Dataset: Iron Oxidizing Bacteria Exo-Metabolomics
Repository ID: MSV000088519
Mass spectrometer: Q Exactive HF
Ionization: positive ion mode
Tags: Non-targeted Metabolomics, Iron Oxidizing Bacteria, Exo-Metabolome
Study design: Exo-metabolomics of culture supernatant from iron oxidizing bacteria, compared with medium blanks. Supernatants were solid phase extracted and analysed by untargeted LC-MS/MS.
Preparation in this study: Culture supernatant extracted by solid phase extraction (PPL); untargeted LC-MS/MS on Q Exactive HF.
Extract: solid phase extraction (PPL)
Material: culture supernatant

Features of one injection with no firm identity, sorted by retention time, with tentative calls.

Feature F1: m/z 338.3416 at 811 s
55.0549	40	C4H7+
57.0706	73	C4H9+
67.0551	16	C5H7+
69.0705	83	C5H9+
71.0862	50	C5H11+
81.0704	49	C6H9+
83.0861	100	C6H11+
85.1016	29	C6H13+
86.0606	15	C4H8NO+
93.0704	17	C7H9+
95.0860	40	C7H11+
97.0652	15	C6H9O+
97.1016	79	C7H13+
100.0763	24	C5H10NO+
107.0862	21	C8H11+
109.1015	36	C8H13+
111.0808	22	C7H11O+
111.1171	38	C8H15+
114.0916	23	C6H12NO+
121.1013	32	C9H13+
125.0967	18	C8H13O+
128.1075	18	C7H14NO+
135.1176	28	C10H15+
149.1325	25	C11H17+ (loss of C11H27NO)
303.3057	32	C22H39+ (loss of H2O + NH3)
303.3504	16
321.3152	30	C22H41O+ (loss of NH3)
338.3411	39	precursor
Assignment: Ion C22H44NO+, likely [M+H]+ of C22H43NO; structure open. Likely class: Fatty Acyls.

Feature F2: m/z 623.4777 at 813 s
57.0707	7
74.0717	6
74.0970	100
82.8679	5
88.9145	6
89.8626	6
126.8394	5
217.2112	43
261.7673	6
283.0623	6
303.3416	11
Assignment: By mass alone: 74.0970 C4H12N+, 74.0717 C2H8N3+.

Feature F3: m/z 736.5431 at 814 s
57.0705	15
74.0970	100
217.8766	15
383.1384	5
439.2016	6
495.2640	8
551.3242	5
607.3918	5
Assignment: By mass alone: 74.0970 C4H12N+, 57.0705 C4H9+.
